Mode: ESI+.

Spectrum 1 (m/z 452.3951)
81.070;1,
83.086;4,
85.101;15 = C6H13+,
87.044;2,
89.060;100,
97.101;5 = C7H13+,
99.117;1,
107.070;2,
111.117;3,
117.091;2,
125.133;1,
133.086;51,
151.097;4,
177.112;9,
195.123;3,
239.149;16 = C10H23O6+,
285.279;3,
329.305;2,
391.341;1,
435.369;15 = C24H51O6+ (NH3 lost)
Interpretation: [M+NH4]+ of C24H50O6; probably CCCCCCCCCCCCCCOCCOCCOCCOCCOCCO or a near isomer. Class: Organooxygen compounds. Confidence 0.73. Eluted at 682 s.
Structure candidates for C24H50O6 [M+NH4]+, most likely first: CCCCCCCCCCCCCCOCCOCCOCCOCCOCCO, p=0.73 | other, p=0.27

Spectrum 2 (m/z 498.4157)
81.070;44 = C6H9+,
83.086;30 = C6H11+,
93.070;17 = C7H9+,
95.086;73 = C7H11+,
97.102;25 = C7H13+,
107.086;20 = C8H11+,
109.101;49 = C8H13+,
115.039;26 = C5H7O3+,
119.086;32 = C9H11+,
121.101;20 = C9H13+,
123.117;19 = C9H15+,
133.101;30 = C10H13+,
135.117;18 = C10H15+,
137.096;17 = C9H13O+,
147.117;25 = C11H15+,
149.096;16 = C10H13O+,
151.148;21 = C11H19+,
165.128;17 = C11H17O+,
175.112;20 = C12H15O+,
175.148;78 = C13H19+,
193.159;41 = C13H21O+,
225.149;20 = C13H21O3+,
228.196;100 = C13H26NO2+,
249.186;21,
253.143;24 = C14H21O4+,
263.201;21 = C17H27O2+,
281.212;63 = C17H29O3+,
309.206;34
Interpretation: Tentative composition C29H56NO5+. A better scan would help confirm this. Confidence 0.81. Eluted at 684 s.

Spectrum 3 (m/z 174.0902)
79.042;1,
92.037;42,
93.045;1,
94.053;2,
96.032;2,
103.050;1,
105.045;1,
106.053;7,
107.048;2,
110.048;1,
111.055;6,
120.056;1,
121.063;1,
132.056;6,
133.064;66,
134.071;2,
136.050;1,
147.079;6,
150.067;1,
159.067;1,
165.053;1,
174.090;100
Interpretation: By mass alone: 132.056 C7H6N3+. Eluted at 686 s.

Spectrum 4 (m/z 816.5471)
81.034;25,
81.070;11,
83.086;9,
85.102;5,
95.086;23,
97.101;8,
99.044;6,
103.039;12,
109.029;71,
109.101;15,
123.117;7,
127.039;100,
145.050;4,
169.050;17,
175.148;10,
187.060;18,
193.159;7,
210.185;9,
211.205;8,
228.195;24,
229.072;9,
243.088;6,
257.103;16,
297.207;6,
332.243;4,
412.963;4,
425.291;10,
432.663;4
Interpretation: By mass alone: 169.050 C8H9O4+, 127.039 C6H7O3+, 123.117 C9H15+, 109.101 C8H13+, 109.029 C6H5O2+, 103.039 C4H7O3+, 99.044 C5H7O2+, 97.101 C7H13+, 95.086 C7H11+, 85.102 C6H13+, 83.086 C6H11+, 81.070 C6H9+, 81.034 C5H5O+. Eluted at 689 s.

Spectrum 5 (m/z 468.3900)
81.070;6 = C6H9+,
83.086;6 = C6H11+,
85.097;4,
85.101;23 = C6H13+,
89.060;100,
95.086;10 = C7H11+,
97.101;10 = C7H13+,
105.034;4 = C7H5O+,
105.965;3,
107.086;5 = C8H11+,
109.101;12 = C8H13+,
111.117;5 = C8H15+,
117.091;6 = C6H13O2+,
123.117;8 = C9H15+,
133.086;36,
149.132;5 = C11H17+,
162.088;4,
163.076;10 = C10H11O2+,
175.147;4,
177.112;9,
187.149;4,
200.200;4,
283.177;6,
429.960;4,
447.349;4,
451.365;6 = C24H51O7+ (NH3 lost)
Interpretation: Likely formula C24H50O7 ([M+NH4]+, ion C24H54NO7+). Confidence 0.71. Eluted at 691 s.
Structure candidates for C24H50O7 [M+NH4]+, most likely first: Hexaethylene glycol monododecyl ether, CCCCCCCCCCCCOCCOCCOCCOCCOCCOCCO, p=0.52 | other, p=0.48

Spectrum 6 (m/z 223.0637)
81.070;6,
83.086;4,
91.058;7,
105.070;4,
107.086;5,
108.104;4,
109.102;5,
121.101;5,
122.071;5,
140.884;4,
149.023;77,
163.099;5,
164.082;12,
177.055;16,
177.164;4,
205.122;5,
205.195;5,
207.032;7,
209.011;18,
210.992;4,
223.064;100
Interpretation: By mass alone: 164.082 C8H10N3O+, 122.071 C6H8N3+, 107.086 C8H11+, 105.070 C8H9+, 83.086 C6H11+, 81.070 C6H9+. Eluted at 691 s.

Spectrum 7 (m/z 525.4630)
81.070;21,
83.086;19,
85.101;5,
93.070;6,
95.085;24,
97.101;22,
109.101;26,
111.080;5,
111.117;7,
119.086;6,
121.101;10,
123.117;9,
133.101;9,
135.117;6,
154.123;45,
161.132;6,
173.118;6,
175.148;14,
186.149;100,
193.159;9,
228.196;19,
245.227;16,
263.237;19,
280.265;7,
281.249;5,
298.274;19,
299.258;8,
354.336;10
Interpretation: Ranked ion formulas (unconfirmed): C31H61N2O4+, score 0.87. If right, neutral C31H60N2O4, [M+H]+. If C31H61N2O4+: peaks explained: 354.336 C22H44NO2+, 299.258 C18H35O3+, 298.274 C18H36NO2+, 281.249 C18H33O2+, 280.265 C18H34NO+, 263.237 C18H31O+, 245.227 C18H29+, 228.196 C13H26NO2+, 193.159 C13H21O+, 186.149 C10H20NO2+, 175.148 C13H19+, 173.118 C9H17O3+, 161.132 C12H17+, 154.123 C9H16NO+, 135.117 C10H15+, 133.101 C10H13+, 123.117 C9H15+, 121.101 C9H13+, 119.086 C9H11+, 111.117 C8H15+, 111.080 C7H11O+, 109.101 C8H13+, 97.101 C7H13+, 95.085 C7H11+, 93.070 C7H9+, 85.101 C6H13+, 83.086 C6H11+, 81.070 C6H9+. Eluted at 694 s.

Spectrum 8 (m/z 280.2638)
79.054;13 = C6H7+,
81.070;100 = C6H9+,
83.086;52 = C6H11+,
91.054;16 = C7H7+,
93.070;30 = C7H9+,
95.086;94 = C7H11+,
97.065;17 = C6H9O+,
97.101;26 = C7H13+,
105.070;17 = C8H9+,
107.086;25 = C8H11+,
109.101;61 = C8H13+,
111.080;13 = C7H11O+,
111.117;15 = C8H15+,
114.091;13 = C6H12NO+,
119.086;20 = C9H11+,
121.101;32 = C9H13+,
123.117;30 = C9H15+,
133.101;38 = C10H13+,
137.133;16 = C10H17+,
147.117;30 = C11H15+,
149.133;18 = C11H17+,
161.133;25,
163.149;14 = C12H19+,
175.148;19,
220.060;21,
245.227;50 = C18H29+ (H2O + NH3 lost),
263.237;48 = C18H31O+ (NH3 lost),
280.263;32 = precursor
Interpretation: Likely the lipid FA 18:2 amide (C18H33NO, [M+H]+). Confidence 0.78. Eluted at 697 s.

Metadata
Source given for the study: environmental samples
Acquired on: Q Exactive
Study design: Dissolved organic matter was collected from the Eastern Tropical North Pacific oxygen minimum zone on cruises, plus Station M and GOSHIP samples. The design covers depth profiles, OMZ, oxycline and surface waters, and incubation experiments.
Extract: solid phase extraction (PPL), methanol
Method: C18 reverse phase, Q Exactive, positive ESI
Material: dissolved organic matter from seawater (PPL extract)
Dataset: Lab ETNP 2017 and 2018
